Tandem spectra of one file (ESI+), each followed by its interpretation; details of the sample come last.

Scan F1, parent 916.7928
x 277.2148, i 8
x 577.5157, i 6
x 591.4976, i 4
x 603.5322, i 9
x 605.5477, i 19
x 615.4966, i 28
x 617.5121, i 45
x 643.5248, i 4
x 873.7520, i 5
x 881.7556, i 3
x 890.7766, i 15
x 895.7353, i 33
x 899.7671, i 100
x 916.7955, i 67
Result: Mass differences fit NH3 to 899.7671. Ion formula probably C57H106NO7+. It comes off at 9.8 min.

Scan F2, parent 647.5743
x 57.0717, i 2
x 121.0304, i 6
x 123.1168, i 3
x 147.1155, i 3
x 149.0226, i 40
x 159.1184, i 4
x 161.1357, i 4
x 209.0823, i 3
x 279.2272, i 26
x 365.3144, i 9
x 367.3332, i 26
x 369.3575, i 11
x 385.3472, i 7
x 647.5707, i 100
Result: Ion formula probably C45H75O2+. It comes off at 9.8 min.

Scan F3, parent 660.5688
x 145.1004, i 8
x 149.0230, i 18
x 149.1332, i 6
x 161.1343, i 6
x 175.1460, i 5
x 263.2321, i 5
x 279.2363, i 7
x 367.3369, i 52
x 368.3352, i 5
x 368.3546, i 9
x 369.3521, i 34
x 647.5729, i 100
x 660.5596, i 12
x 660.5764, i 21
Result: By mass alone: 149.1332 C11H17+, 145.1004 C11H13+. No confident formula. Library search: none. It comes off at 9.8 min.

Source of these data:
Species: Homo sapiens
Material: plasma
Data set: Metabolomics Workbench ST000668 - GNPS - Diet manipulation on the lipidome
Keywords: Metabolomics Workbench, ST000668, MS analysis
